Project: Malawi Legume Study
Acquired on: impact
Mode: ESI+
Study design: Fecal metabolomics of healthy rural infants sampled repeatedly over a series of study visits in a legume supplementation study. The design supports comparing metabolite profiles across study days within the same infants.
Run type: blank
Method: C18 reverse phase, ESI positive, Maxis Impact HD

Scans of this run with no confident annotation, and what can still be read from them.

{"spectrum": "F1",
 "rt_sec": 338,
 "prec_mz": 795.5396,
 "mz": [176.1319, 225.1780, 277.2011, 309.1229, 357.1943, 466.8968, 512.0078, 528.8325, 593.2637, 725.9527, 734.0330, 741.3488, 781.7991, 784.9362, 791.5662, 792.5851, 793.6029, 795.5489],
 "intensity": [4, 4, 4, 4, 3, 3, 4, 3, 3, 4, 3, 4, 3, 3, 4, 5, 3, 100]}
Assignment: Best ion formula, uncertain: C39H80NaO14+. Another ion of the same compound would help confirm this.

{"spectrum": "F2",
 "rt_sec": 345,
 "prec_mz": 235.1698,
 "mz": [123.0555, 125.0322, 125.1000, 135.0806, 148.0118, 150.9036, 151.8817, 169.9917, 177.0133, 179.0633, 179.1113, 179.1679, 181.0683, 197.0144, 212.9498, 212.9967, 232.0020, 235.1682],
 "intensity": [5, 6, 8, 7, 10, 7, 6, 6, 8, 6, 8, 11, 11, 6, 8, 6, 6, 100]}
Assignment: Best ion formula, uncertain: C15H23O2+. This scan alone may not settle the call.

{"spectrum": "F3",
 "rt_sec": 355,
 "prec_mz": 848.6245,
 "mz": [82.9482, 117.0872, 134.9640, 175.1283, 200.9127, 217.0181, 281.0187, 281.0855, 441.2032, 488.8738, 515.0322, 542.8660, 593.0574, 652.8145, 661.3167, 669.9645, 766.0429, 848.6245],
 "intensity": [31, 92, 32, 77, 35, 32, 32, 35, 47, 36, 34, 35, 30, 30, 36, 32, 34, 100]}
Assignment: Best ion formula, uncertain: C42H90NO15+. Another ion of the same compound would help confirm this. Much of the strong signal is not assigned to this ion.

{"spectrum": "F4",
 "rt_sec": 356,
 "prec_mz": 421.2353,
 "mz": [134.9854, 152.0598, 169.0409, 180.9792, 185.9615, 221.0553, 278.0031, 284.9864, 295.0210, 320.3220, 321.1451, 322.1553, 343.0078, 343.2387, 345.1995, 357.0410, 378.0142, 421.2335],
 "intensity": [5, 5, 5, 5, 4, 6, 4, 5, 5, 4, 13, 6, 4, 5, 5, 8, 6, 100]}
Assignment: Ion formula C18H39NaO7P+; adduct and structure open. This scan alone may not settle the call.

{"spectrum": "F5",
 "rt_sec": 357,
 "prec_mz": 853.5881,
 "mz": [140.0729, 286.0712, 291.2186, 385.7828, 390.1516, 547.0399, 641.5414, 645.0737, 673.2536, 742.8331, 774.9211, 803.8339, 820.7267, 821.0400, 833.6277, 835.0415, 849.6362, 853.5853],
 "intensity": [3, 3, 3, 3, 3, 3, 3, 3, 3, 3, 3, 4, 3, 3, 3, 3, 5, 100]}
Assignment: Ion formula C42H86NaO15+; adduct and structure open. Another ion of the same compound would help confirm this.

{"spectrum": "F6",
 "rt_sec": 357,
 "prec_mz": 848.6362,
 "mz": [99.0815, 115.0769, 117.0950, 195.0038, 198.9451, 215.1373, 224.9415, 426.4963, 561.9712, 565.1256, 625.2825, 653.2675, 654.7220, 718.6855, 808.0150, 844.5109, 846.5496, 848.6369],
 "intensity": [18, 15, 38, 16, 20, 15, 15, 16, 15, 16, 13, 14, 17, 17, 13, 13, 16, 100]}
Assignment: Best ion formula, uncertain: C42H90NO15+. Another ion of the same compound would help confirm this. Much of the strong signal is not assigned to this ion.

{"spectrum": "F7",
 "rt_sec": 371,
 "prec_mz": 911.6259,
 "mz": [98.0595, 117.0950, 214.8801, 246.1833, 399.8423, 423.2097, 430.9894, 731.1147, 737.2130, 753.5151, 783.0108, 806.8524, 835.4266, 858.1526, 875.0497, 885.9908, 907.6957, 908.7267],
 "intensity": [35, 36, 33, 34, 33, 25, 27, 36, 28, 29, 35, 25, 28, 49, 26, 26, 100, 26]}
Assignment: Ion formula C45H92NaO16+; adduct and structure open. Another ion of the same compound would help confirm this.

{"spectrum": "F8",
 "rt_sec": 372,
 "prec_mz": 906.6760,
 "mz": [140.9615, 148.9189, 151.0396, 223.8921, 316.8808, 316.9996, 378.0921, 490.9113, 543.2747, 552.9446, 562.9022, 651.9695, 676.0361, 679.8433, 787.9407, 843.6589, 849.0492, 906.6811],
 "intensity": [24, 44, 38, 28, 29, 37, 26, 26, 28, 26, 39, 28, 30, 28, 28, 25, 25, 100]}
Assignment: Best ion formula, uncertain: C45H96NO16+. Another ion of the same compound would help confirm this. Much of the strong signal is not assigned to this ion.

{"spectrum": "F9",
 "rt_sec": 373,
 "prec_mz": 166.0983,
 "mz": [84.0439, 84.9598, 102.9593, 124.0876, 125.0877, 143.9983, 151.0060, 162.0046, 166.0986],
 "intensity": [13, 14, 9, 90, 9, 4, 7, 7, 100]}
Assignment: Likely formula C8H11N3O ([M+H]+, ion C8H12N3O+). This scan alone may not settle the call. Estimated probability 0.79.
Structure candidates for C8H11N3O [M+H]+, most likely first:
- N-(4,6-dimethylpyrimidin-2-yl)acetamide, CC(=O)Nc1nc(C)cc(C)n1 0.27
- other 0.73
Peak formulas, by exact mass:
- m/z 166.0986 C8H12N3O+ precursor
- m/z 124.0876 C6H10N3+ (C2H2O lost)
- m/z 84.0439 C4H6NO+ (C4H6N2 lost)

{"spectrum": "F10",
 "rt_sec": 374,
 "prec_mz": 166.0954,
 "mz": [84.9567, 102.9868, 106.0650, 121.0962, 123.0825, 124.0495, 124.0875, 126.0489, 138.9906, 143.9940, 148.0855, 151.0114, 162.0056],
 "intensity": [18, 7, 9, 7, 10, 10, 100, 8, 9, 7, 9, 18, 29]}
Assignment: By mass alone: 121.0962 C4H13N2O2+, 106.0650 C7H8N+.

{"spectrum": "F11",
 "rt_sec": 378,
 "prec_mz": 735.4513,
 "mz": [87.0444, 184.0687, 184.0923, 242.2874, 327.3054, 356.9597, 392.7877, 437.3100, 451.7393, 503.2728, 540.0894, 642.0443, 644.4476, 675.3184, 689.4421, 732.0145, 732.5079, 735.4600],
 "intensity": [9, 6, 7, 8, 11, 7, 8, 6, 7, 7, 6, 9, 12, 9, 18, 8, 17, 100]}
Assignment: Losses from the precursor: CH2O2 to 689.4421. By mass alone: 87.0444 C4H7O2+.

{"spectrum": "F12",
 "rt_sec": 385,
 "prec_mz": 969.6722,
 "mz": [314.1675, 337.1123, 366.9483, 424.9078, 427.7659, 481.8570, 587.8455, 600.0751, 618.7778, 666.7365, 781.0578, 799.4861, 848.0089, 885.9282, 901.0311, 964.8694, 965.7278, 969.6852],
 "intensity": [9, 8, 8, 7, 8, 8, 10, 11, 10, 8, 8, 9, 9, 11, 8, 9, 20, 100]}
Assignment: Ion formula C48H98NaO17+; adduct and structure open. Another ion of the same compound would help confirm this.

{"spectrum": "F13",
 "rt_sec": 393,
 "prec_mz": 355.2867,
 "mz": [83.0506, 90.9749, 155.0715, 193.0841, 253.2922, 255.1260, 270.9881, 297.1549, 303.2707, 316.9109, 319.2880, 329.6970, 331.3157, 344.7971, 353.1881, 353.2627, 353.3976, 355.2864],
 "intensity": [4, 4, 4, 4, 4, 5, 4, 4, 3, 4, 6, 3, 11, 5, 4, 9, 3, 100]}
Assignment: Best ion formula, uncertain: C21H39O4+. This scan alone may not settle the call.

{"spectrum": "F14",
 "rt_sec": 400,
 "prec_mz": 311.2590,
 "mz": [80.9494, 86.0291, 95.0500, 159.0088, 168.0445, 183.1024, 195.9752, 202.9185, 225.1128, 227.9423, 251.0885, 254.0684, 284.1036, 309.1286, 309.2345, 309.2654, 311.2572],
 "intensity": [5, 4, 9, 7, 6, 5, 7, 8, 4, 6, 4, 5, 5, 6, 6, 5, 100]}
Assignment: Best ion formula, uncertain: C19H35O3+.

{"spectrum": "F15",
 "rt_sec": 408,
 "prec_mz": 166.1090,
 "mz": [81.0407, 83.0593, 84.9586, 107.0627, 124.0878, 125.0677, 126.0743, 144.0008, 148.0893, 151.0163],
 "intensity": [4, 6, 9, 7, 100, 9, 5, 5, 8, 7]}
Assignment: Best ion formula, uncertain: C7H12N5+. Another ion of the same compound would help confirm this. Estimated probability 0.83.
Peak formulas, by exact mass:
- m/z 124.0878 C6H10N3+ (CH2N2 lost)
- m/z 83.0593 C4H7N2+ (C3H5N3 lost)

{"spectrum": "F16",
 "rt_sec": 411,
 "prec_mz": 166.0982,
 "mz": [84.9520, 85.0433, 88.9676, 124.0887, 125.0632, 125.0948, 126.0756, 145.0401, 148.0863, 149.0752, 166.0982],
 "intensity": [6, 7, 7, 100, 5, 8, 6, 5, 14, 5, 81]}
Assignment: Best ion formula, uncertain: C8H12N3O+. This scan alone may not settle the call.

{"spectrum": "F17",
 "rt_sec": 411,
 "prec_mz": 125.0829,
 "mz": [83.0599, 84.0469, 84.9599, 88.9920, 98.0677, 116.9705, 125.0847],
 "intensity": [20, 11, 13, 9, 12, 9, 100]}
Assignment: Best ion formula, uncertain: C5H9N4+. This scan alone may not settle the call.

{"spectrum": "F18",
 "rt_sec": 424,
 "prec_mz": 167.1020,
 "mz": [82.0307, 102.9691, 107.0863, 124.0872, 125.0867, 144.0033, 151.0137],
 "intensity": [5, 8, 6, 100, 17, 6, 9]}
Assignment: Likely formula C8H11N3O ([M+H]+, ion C8H12N3O+). What was isolated is the M+1 isotope of that ion. Estimated probability 0.81.

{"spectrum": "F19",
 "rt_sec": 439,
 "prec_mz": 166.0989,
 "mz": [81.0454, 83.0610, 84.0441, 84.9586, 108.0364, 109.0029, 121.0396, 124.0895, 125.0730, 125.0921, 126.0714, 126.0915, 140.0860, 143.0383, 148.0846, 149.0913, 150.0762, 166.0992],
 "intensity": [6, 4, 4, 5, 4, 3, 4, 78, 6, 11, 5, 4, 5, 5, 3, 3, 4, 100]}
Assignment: Losses from the precursor: C2H2O to 124.0895. By mass alone: 84.0441 C4H6NO+, 81.0454 C4H5N2+. Formula candidates: C8H12N3O+, score 0.25.

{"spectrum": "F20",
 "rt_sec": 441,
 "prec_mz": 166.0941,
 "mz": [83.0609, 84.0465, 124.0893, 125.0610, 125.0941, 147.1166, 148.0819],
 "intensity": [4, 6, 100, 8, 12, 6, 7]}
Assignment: Not annotated.

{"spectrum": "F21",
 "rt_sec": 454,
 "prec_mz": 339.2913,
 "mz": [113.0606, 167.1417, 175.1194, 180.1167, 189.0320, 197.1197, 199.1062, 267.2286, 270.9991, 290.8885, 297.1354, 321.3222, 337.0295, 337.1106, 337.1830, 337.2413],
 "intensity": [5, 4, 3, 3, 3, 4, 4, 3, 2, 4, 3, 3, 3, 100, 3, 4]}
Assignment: Best ion formula, uncertain: C21H39O3+. This scan alone may not settle the call. Much of the strong signal is not assigned to this ion.

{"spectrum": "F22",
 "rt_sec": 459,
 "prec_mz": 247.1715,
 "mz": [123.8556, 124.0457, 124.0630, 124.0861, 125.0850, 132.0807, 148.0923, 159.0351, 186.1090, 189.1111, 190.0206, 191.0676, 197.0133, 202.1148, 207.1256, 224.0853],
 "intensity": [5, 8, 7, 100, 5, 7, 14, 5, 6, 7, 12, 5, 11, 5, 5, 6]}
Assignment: Best ion formula, uncertain: C16H23O2+. This scan alone may not settle the call. Much of the strong signal is not assigned to this ion.

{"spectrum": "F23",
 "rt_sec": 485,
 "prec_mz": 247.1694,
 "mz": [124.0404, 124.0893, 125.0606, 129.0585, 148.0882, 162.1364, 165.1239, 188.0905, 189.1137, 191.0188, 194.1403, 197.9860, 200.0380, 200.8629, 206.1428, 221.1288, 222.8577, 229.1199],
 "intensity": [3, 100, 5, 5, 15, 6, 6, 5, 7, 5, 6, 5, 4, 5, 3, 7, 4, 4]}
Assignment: Best ion formula, uncertain: C16H23O2+. This scan alone may not settle the call. Estimated probability 0.85.
Peak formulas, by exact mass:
- m/z 125.0606 C7H9O2+ (C9H14 lost)

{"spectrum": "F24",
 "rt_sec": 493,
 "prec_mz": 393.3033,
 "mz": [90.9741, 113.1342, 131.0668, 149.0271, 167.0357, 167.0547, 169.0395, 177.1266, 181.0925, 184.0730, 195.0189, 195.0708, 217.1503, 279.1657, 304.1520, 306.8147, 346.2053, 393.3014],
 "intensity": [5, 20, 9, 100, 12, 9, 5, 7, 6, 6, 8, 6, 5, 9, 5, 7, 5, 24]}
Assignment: Best ion formula, uncertain: C24H41O4+. This scan alone may not settle the call. Much of the strong signal is not assigned to this ion.

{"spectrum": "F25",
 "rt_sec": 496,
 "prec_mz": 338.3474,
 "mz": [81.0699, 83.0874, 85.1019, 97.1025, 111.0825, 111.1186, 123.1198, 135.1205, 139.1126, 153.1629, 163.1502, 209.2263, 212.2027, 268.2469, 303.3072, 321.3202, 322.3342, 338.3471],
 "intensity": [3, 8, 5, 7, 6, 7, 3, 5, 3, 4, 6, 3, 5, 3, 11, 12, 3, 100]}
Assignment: Losses from the precursor: NH3 to 321.3202. By mass alone: 97.1025 C7H13+, 85.1019 C6H13+, 81.0699 C6H9+.
